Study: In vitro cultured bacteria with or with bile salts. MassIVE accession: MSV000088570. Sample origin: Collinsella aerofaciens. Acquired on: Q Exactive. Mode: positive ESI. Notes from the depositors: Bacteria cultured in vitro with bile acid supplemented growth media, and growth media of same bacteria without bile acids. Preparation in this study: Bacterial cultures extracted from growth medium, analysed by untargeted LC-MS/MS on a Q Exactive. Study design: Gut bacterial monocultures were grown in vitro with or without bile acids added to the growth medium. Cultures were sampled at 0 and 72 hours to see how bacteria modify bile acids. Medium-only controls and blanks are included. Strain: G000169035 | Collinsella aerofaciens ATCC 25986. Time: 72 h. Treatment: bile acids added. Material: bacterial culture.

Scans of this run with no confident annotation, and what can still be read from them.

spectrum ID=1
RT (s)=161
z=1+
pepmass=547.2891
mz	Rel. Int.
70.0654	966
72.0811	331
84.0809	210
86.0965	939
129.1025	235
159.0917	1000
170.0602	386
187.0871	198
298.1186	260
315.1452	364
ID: Best ion formula, uncertain: C26H39N6O7+. Confidence 0.56.
Fragment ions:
- 298.1186 C16H16N3O3+
- 187.0871 C11H11N2O+
- 170.0602 C11H8NO+
- 159.0917 C10H11N2+
- 129.1025 C6H13N2O+
- 86.0965 C5H12N+
- 84.0809 C5H10N+
- 72.0811 C4H10N+
- 70.0654 C4H8N+

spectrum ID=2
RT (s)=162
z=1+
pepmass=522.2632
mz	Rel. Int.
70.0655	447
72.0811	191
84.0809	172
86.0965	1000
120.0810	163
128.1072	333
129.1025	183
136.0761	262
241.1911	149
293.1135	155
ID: Best ion formula, uncertain: C25H37N4O8+. What was isolated is the M+1 isotope of that ion. Confidence 0.72.

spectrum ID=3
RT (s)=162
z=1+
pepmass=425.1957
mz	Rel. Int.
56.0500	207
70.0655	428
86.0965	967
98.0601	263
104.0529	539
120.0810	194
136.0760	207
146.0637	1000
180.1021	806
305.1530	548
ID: Best ion formula, uncertain: C17H33N2O8S+. A better scan would help confirm this. Confidence 0.73.
Fragment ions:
- 305.1530 C13H25N2O4S+
- 180.1021 C10H14NO2+
- 146.0637 C6H12NOS+
- 136.0760 C8H10NO+
- 120.0810 C8H10N+
- 104.0529 C4H10NS+
- 98.0601 C5H8NO+
- 86.0965 C5H12N+
- 70.0655 C4H8N+
- 56.0500 C3H6N+

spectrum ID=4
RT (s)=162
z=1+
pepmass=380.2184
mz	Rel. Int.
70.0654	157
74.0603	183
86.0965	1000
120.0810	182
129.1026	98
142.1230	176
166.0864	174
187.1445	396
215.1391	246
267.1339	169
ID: Tentatively Ile-Thr-Phe, CCC(C)C(N)C(=O)NC(C(=O)NC(Cc1ccccc1)C(=O)O)C(C)O or a related isomer (C19H29N3O5, [M+H]+). Class: Polypeptides. Confidence 0.56.
Fragment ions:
- 267.1339 C13H19N2O4+
- 215.1391 C10H19N2O3+
- 187.1445 C9H19N2O2+
- 166.0864 C9H12NO2+
- 142.1230 C8H16NO+
- 129.1026 C6H13N2O+
- 120.0810 C8H10N+
- 86.0965 C5H12N+
- 74.0603 C3H8NO+
- 70.0654 C4H8N+
Structure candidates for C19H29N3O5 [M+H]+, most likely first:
- Ile-Thr-Phe, CCC(C)C(N)C(=O)NC(C(=O)NC(Cc1ccccc1)C(=O)O)C(C)O: 0.56
- Leu-Thr-Phe, CC(C)CC(N)C(=O)NC(C(=O)NC(Cc1ccccc1)C(=O)O)C(C)O: 0.08
- none of these: 0.36

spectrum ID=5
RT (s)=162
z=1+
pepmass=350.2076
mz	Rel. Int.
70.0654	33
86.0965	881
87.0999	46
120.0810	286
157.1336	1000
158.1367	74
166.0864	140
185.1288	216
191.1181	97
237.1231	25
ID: [M+H]+ of C18H27N3O4; probably Ile-Ala-Phe, CCC(C)C(N)C(=O)NC(C)C(=O)NC(Cc1ccccc1)C(=O)O or a near isomer. Class: Polypeptides. Confidence 0.72.
Fragment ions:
- 191.1181 C11H15N2O+
- 185.1288 C9H17N2O2+
- 166.0864 C9H12NO2+
- 157.1336 C8H17N2O+
- 120.0810 C8H10N+
- 86.0965 C5H12N+
Structure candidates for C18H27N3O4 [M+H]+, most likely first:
- Ile-Ala-Phe, CCC(C)C(N)C(=O)NC(C)C(=O)NC(Cc1ccccc1)C(=O)O: 0.72
- Leu-Ala-Phe, CC(C)CC(N)C(=O)NC(C)C(=O)NC(Cc1ccccc1)C(=O)O: 0.06
- none of these: 0.22

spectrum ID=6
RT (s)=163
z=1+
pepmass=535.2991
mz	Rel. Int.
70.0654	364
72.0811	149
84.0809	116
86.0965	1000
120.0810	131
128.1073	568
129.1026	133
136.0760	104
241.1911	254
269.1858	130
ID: Small ions: 136.0760 C8H10NO+, 129.1026 C6H13N2O+, 128.1073 C7H14NO+, 120.0810 C8H10N+, 86.0965 C5H12N+, 84.0809 C5H10N+, 72.0811 C4H10N+, 70.0654 C4H8N+. Often a marker: 86.0965 (leucine or isoleucine immonium), 70.0654 (proline immonium); isomers are possible.

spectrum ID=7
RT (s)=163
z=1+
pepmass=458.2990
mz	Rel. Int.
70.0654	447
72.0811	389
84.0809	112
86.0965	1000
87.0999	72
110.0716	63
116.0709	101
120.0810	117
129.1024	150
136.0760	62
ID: Small ions: 136.0760 C8H10NO+, 129.1024 C6H13N2O+, 120.0810 C8H10N+, 116.0709 C5H10NO2+, 86.0965 C5H12N+, 84.0809 C5H10N+, 72.0811 C4H10N+, 70.0654 C4H8N+. Often a marker: 86.0965 (leucine or isoleucine immonium), 70.0654 (proline immonium); isomers are possible.

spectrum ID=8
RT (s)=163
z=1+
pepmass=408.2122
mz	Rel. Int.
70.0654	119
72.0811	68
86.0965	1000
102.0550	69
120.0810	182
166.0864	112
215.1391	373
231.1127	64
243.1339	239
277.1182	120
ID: Tentatively Ile-Glu-Phe, CCC(C)C(N)C(=O)NC(CCC(=O)O)C(=O)NC(Cc1ccccc1)C(=O)O or a related isomer (C20H29N3O6, [M+H]+). Confidence 0.52.
Fragment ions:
- 277.1182 C14H17N2O4+
- 243.1339 C11H19N2O4+
- 231.1127 C13H15N2O2+
- 215.1391 C10H19N2O3+
- 166.0864 C9H12NO2+
- 120.0810 C8H10N+
- 102.0550 C4H8NO2+
- 86.0965 C5H12N+
- 72.0811 C4H10N+
- 70.0654 C4H8N+
Structure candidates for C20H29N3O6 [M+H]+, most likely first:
- Ile-Glu-Phe, CCC(C)C(N)C(=O)NC(CCC(=O)O)C(=O)NC(Cc1ccccc1)C(=O)O: 0.34
- Leu-Glu-Phe, CC(C)CC(N)C(=O)NC(CCC(=O)O)C(=O)NC(Cc1ccccc1)C(=O)O: 0.09
- Glu-Ile-Phe, CCC(C)C(NC(=O)C(N)CCC(=O)O)C(=O)NC(Cc1ccccc1)C(=O)O: 0.04
- none of these: 0.53

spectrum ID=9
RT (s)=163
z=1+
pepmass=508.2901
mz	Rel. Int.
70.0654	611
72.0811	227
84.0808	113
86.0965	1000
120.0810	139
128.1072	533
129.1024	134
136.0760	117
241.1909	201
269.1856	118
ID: Small ions: 136.0760 C8H10NO+, 129.1024 C6H13N2O+, 128.1072 C7H14NO+, 120.0810 C8H10N+, 86.0965 C5H12N+, 84.0808 C5H10N+, 72.0811 C4H10N+, 70.0654 C4H8N+. Often a marker: 86.0965 (leucine or isoleucine immonium), 70.0654 (proline immonium); isomers are possible.

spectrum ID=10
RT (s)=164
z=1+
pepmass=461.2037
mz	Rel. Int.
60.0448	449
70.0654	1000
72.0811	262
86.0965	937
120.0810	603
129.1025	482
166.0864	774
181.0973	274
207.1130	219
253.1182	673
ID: C22H29N4O7+; most likely C22H28N4O7 as [M+H]+. No structure assigned. Confidence 0.77.
Fragment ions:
- 253.1182 C12H17N2O4+
- 207.1130 C11H15N2O2+
- 181.0973 C9H13N2O2+
- 166.0864 C9H12NO2+
- 129.1025 C6H13N2O+
- 120.0810 C8H10N+
- 86.0965 C5H12N+
- 72.0811 C4H10N+
- 70.0654 C4H8N+
- 60.0448 C2H6NO+

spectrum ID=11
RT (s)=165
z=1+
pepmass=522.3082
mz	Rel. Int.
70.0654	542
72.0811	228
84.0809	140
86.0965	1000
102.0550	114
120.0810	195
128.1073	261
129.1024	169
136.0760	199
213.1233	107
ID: Small ions: 136.0760 C8H10NO+, 129.1024 C6H13N2O+, 128.1073 C7H14NO+, 120.0810 C8H10N+, 102.0550 C4H8NO2+, 86.0965 C5H12N+, 84.0809 C5H10N+, 72.0811 C4H10N+, 70.0654 C4H8N+. Often a marker: 136.0760 (tyrosine immonium), 120.0810 (phenylalanine immonium), 86.0965 (leucine or isoleucine immonium); isomers are possible.

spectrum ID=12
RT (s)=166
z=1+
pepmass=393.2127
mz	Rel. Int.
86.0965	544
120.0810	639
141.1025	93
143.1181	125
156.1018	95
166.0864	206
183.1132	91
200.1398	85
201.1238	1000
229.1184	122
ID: Tentatively Asn-Ile-Phe, CCC(C)C(NC(=O)C(N)CC(N)=O)C(=O)NC(Cc1ccccc1)C(=O)O or a related isomer (C19H28N4O5, [M+H]+). Class: Polypeptides. Confidence 0.51.
Fragment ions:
- 229.1184 C10H17N2O4+
- 201.1238 C9H17N2O3+
- 200.1398 C9H18N3O2+
- 183.1132 C9H15N2O2+
- 166.0864 C9H12NO2+
- 156.1018 C8H14NO2+
- 143.1181 C7H15N2O+
- 141.1025 C7H13N2O+
- 120.0810 C8H10N+
- 86.0965 C5H12N+

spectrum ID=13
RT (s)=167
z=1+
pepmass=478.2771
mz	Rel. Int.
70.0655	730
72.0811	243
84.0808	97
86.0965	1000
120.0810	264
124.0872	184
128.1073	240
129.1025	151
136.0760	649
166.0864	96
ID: Best ion formula, uncertain: C21H40N3O9+. This spectrum alone may not be enough to confirm it. Confidence 0.57.
Fragment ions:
- 166.0864 C9H12NO2+
- 136.0760 C8H10NO+
- 129.1025 C6H13N2O+
- 128.1073 C7H14NO+
- 124.0872 C6H10N3+
- 120.0810 C8H10N+
- 86.0965 C5H12N+
- 84.0808 C5H10N+
- 72.0811 C4H10N+
- 70.0655 C4H8N+

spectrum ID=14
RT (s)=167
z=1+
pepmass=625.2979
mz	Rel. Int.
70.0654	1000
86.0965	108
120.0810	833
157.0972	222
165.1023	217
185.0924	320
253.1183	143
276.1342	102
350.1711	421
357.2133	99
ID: Tentatively NC(=O)CCC(NC(=O)C(N)Cc1ccccc1)C(=O)N1CCCC1C(=O)NC(CO)C(=O)NC(Cc1ccccc1)C(=O)O or a related isomer (C31H40N6O8, [M+H]+). Class: Carboxylic acids and derivatives. Confidence 0.61.
Fragment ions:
- 357.2133 C16H29N4O5+
- 350.1711 C17H24N3O5+
- 276.1342 C14H18N3O3+
- 253.1183 C12H17N2O4+
- 185.0924 C8H13N2O3+
- 165.1023 C9H13N2O+
- 157.0972 C7H13N2O2+
- 120.0810 C8H10N+
- 86.0965 C5H12N+
- 70.0654 C4H8N+
Structure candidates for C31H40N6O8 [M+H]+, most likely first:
- NC(=O)CCC(NC(=O)C(N)Cc1ccccc1)C(=O)N1CCCC1C(=O)NC(CO)C(=O)NC(Cc1ccccc1)C(=O)O: 0.61
- none of these: 0.39

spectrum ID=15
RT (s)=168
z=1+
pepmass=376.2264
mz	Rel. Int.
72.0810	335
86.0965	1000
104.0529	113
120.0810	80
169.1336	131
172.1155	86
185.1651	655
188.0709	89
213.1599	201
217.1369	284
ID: Candidate ion formulas, none certain: C17H34N3O4S+ (97% of fragment height). If right, neutral C17H33N3O4S, [M+H]+. If C17H34N3O4S+: fragment formulas: 217.1369 C10H21N2OS+, 213.1599 C11H21N2O2+, 188.0709 C11H10NO2+, 185.1651 C10H21N2O+, 172.1155 C9H18NS+, 169.1336 C9H17N2O+, 120.0810 C8H10N+, 104.0529 C4H10NS+, 86.0965 C5H12N+, 72.0810 C4H10N+. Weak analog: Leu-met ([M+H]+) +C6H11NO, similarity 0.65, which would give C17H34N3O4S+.

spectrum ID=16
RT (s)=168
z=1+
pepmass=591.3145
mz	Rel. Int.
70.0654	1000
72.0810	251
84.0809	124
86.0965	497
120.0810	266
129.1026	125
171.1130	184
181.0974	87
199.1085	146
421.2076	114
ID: Small ions: 171.1130 C8H15N2O2+, 129.1026 C6H13N2O+, 120.0810 C8H10N+, 86.0965 C5H12N+, 84.0809 C5H10N+, 72.0810 C4H10N+, 70.0654 C4H8N+. Often a marker: 120.0810 (phenylalanine immonium), 86.0965 (leucine or isoleucine immonium), 70.0654 (proline immonium); isomers are possible.

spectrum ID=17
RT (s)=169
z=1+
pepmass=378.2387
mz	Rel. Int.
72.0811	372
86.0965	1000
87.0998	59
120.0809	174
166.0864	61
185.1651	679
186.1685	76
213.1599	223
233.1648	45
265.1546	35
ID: Tentatively Val-Ile-Phe, CCC(C)C(NC(=O)C(N)C(C)C)C(=O)NC(Cc1ccccc1)C(=O)O or a related isomer (C20H31N3O4, [M+H]+). Class: Polypeptides. Confidence 0.52.
Fragment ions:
- 233.1648 C14H21N2O+
- 213.1599 C11H21N2O2+
- 185.1651 C10H21N2O+
- 166.0864 C9H12NO2+
- 120.0809 C8H10N+
- 86.0965 C5H12N+
- 72.0811 C4H10N+
Structure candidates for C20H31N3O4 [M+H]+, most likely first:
- Val-Leu-Phe, CC(C)CC(NC(=O)C(N)C(C)C)C(=O)NC(Cc1ccccc1)C(=O)O: 0.19
- Val-Ile-Phe, CCC(C)C(NC(=O)C(N)C(C)C)C(=O)NC(Cc1ccccc1)C(=O)O: 0.08
- none of these: 0.73

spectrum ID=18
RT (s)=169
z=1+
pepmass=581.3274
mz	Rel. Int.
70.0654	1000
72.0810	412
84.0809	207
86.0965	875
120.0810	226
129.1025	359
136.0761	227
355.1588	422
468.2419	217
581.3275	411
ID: C25H46N6NaO8+; most likely C25H46N6O8 as [M+Na]+. No structure assigned. Another ion of the same compound would help confirm this. Confidence 0.84.
Fragment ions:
- 581.3275 C25H46N6NaO8+ precursor
- 468.2419 C19H35N5NaO7+
- 136.0761 C8H10NO+
- 129.1025 C6H13N2O+
- 120.0810 C8H10N+
- 86.0965 C5H12N+
- 84.0809 C5H10N+
- 72.0810 C4H10N+
- 70.0654 C4H8N+

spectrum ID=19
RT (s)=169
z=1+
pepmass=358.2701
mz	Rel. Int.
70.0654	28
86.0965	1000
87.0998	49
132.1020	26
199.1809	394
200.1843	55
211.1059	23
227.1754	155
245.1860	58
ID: C18H36N3O4+; most likely C18H35N3O4 as [M+H]+. No structure assigned. Confidence 0.99.
Fragment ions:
- 245.1860 C12H25N2O3+
- 227.1754 C12H23N2O2+
- 199.1809 C11H23N2O+
- 86.0965 C5H12N+
Structure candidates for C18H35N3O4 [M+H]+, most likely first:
- Leu-leu-leu, CC(C)CC(N)C(=O)NC(CC(C)C)C(=O)NC(CC(C)C)C(=O)O: 0.15
- Ile-Ile-Ile, CCC(C)C(N)C(=O)NC(C(=O)NC(C(=O)O)C(C)CC)C(C)CC: 0.04
- none of these: 0.81

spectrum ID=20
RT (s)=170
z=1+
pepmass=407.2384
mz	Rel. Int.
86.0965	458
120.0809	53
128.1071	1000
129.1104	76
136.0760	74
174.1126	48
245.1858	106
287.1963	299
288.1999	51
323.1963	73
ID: Mass differences fit C6H10O5 to 245.1858. Small ions: 136.0760 C8H10NO+, 128.1071 C7H14NO+, 120.0809 C8H10N+, 86.0965 C5H12N+. Often a marker: 86.0965 (leucine or isoleucine immonium); isomers are possible. Candidate ion formulas, none certain: C18H35N2O8+ (85% of fragment height).

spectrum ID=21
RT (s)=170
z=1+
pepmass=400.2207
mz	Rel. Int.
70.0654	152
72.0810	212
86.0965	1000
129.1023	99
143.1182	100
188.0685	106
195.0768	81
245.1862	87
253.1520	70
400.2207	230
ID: C20H31N3NaO4+; most likely C20H31N3O4 as [M+Na]+. No structure assigned. A better scan would help confirm this. Confidence 0.85.
Fragment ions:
- 400.2207 C20H31N3NaO4+ precursor
- 253.1520 C11H22N2NaO3+
- 245.1862 C12H25N2O3+
- 195.0768 C9H11N2O3+
- 188.0685 C9H11NNaO2+
- 143.1182 C7H15N2O+
- 129.1023 C6H13N2O+
- 86.0965 C5H12N+
- 72.0810 C4H10N+
- 70.0654 C4H8N+

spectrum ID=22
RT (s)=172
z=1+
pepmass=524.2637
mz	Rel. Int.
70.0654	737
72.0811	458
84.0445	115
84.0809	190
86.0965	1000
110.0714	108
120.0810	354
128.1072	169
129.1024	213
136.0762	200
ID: Small ions: 136.0762 C8H10NO+, 129.1024 C6H13N2O+, 128.1072 C7H14NO+, 120.0810 C8H10N+, 110.0714 C5H8N3+, 86.0965 C5H12N+, 84.0809 C5H10N+, 84.0445 C4H6NO+, 72.0811 C4H10N+, 70.0654 C4H8N+. Often a marker: 136.0762 (tyrosine immonium), 120.0810 (phenylalanine immonium), 86.0965 (leucine or isoleucine immonium); isomers are possible.

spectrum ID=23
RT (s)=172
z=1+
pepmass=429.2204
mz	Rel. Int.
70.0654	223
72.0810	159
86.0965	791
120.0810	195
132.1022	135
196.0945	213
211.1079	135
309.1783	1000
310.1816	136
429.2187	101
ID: Small ions: 132.1022 C6H14NO2+, 120.0810 C8H10N+, 86.0965 C5H12N+, 72.0810 C4H10N+, 70.0654 C4H8N+. Often a marker: 120.0810 (phenylalanine immonium), 86.0965 (leucine or isoleucine immonium), 70.0654 (proline immonium); isomers are possible.

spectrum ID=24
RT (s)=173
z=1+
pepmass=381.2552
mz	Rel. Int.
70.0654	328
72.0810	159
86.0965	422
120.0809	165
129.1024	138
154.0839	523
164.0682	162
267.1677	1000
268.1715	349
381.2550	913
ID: C18H35N3NaO4+; most likely C18H35N3O4 as [M+Na]+. No structure assigned. What was isolated is the M+1 isotope of that ion. Confidence 0.73.

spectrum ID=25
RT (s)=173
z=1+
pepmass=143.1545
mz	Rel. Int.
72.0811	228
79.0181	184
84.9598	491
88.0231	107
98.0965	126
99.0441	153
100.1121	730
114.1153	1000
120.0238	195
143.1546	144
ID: C8H19N2+; most likely C8H18N2 as [M+H]+. No structure assigned. Confidence 0.84.
Fragment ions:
- 143.1546 C8H19N2+ precursor
- 100.1121 C6H14N+
- 98.0965 C6H12N+
- 72.0811 C4H10N+

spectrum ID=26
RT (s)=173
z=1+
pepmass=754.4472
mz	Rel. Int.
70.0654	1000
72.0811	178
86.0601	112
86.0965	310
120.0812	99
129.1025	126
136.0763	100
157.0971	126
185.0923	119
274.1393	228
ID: Small ions: 136.0763 C8H10NO+, 129.1025 C6H13N2O+, 120.0812 C8H10N+, 86.0965 C5H12N+, 86.0601 C4H8NO+, 72.0811 C4H10N+, 70.0654 C4H8N+. Often a marker: 86.0965 (leucine or isoleucine immonium), 70.0654 (proline immonium); isomers are possible.

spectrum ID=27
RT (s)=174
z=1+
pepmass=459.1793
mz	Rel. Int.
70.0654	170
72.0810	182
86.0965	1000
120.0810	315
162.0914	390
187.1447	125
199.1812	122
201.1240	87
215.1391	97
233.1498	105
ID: Small ions: 120.0810 C8H10N+, 86.0965 C5H12N+, 72.0810 C4H10N+, 70.0654 C4H8N+. Often a marker: 120.0810 (phenylalanine immonium), 86.0965 (leucine or isoleucine immonium), 70.0654 (proline immonium); isomers are possible. Candidate ion formulas, none certain: C20H31N2O8S+ (97% of fragment height).

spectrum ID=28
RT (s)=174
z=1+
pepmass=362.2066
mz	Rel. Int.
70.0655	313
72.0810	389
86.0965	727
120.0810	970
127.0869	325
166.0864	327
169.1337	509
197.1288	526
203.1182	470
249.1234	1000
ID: Best ion formula, uncertain: C19H28N3O4+. A better scan would help confirm this. Confidence 0.52.
Fragment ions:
- 249.1234 C13H17N2O3+
- 203.1182 C12H15N2O+
- 197.1288 C10H17N2O2+
- 169.1337 C9H17N2O+
- 166.0864 C9H12NO2+
- 127.0869 C6H11N2O+
- 120.0810 C8H10N+
- 86.0965 C5H12N+
- 72.0810 C4H10N+
- 70.0655 C4H8N+

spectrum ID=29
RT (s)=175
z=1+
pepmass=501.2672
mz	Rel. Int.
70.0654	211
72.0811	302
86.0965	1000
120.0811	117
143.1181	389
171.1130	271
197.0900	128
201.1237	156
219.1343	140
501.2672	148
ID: Best ion formula, uncertain: C24H38N4NaO6+. Another ion of the same compound would help confirm this. Confidence 0.64.
Fragment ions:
- 501.2672 C24H38N4NaO6+ precursor
- 219.1343 C9H19N2O4+
- 201.1237 C9H17N2O3+
- 197.0900 C7H14N2NaO3+
- 171.1130 C8H15N2O2+
- 143.1181 C7H15N2O+
- 120.0811 C8H10N+
- 86.0965 C5H12N+
- 72.0811 C4H10N+
- 70.0654 C4H8N+

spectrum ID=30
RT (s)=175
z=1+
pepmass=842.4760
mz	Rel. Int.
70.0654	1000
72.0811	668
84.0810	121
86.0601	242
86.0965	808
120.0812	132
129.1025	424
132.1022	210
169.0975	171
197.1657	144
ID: Small ions: 169.0975 C8H13N2O2+, 132.1022 C6H14NO2+, 129.1025 C6H13N2O+, 120.0812 C8H10N+, 86.0965 C5H12N+, 86.0601 C4H8NO+, 84.0810 C5H10N+, 72.0811 C4H10N+, 70.0654 C4H8N+. Often a marker: 86.0965 (leucine or isoleucine immonium), 70.0654 (proline immonium); isomers are possible.

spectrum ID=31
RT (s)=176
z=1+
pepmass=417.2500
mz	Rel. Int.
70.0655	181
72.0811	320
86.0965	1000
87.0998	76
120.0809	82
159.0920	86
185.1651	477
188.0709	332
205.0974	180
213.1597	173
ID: Tentatively CCC(C)C(N)C(=O)NC(C(=O)NC(Cc1c[nH]c2ccccc12)C(=O)O)C(C)C or a related isomer (C22H32N4O4, [M+H]+). Class: Polypeptides. Confidence 0.53.
Fragment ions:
- 213.1597 C11H21N2O2+
- 205.0974 C11H13N2O2+
- 188.0709 C11H10NO2+
- 185.1651 C10H21N2O+
- 159.0920 C10H11N2+
- 120.0809 C8H10N+
- 86.0965 C5H12N+
- 72.0811 C4H10N+
- 70.0655 C4H8N+
Structure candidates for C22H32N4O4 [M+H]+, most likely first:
- CCC(C)C(N)C(=O)NC(C(=O)NC(Cc1c[nH]c2ccccc12)C(=O)O)C(C)C: 0.15
- CCC(C)C(NC(=O)C(N)C(C)C)C(=O)NC(Cc1c[nH]c2ccccc12)C(=O)O: 0.08
- CC(C)CC(N)C(=O)NC(C(=O)NC(Cc1c[nH]c2ccccc12)C(=O)O)C(C)C: 0.08
- none of these: 0.69

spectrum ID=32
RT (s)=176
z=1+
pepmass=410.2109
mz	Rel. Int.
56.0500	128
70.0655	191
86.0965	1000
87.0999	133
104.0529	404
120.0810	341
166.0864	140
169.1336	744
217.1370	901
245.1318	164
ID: Tentatively Ile-Met-Phe, CCC(C)C(N)C(=O)NC(CCSC)C(=O)NC(Cc1ccccc1)C(=O)O or a related isomer (C20H31N3O4S, [M+H]+). Class: Polypeptides. Confidence 0.52.
Fragment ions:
- 217.1370 C10H21N2OS+
- 169.1336 C9H17N2O+
- 166.0864 C9H12NO2+
- 120.0810 C8H10N+
- 104.0529 C4H10NS+
- 86.0965 C5H12N+
- 70.0655 C4H8N+
- 56.0500 C3H6N+
Structure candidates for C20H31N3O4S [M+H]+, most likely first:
- Ile-Met-Phe, CCC(C)C(N)C(=O)NC(CCSC)C(=O)NC(Cc1ccccc1)C(=O)O: 0.12
- Leu-Met-Phe, CSCCC(NC(=O)C(N)CC(C)C)C(=O)NC(Cc1ccccc1)C(=O)O: 0.07
- none of these: 0.81

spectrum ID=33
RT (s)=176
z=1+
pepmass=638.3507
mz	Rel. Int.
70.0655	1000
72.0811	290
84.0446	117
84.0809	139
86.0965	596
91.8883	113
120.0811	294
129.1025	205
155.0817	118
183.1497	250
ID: Best ion formula, uncertain: C29H48N7O9+. Another ion of the same compound would help confirm this. Confidence 0.83.
Fragment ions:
- 183.1497 C10H19N2O+
- 155.0817 C7H11N2O2+
- 129.1025 C6H13N2O+
- 120.0811 C8H10N+
- 86.0965 C5H12N+
- 84.0809 C5H10N+
- 84.0446 C4H6NO+
- 72.0811 C4H10N+
- 70.0655 C4H8N+

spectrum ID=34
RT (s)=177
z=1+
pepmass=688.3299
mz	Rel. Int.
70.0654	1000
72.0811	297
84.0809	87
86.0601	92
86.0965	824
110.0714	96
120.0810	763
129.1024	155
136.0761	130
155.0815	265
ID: Small ions: 136.0761 C8H10NO+, 129.1024 C6H13N2O+, 120.0810 C8H10N+, 110.0714 C5H8N3+, 86.0965 C5H12N+, 86.0601 C4H8NO+, 84.0809 C5H10N+, 72.0811 C4H10N+, 70.0654 C4H8N+. Often a marker: 120.0810 (phenylalanine immonium), 86.0965 (leucine or isoleucine immonium), 70.0654 (proline immonium); isomers are possible.
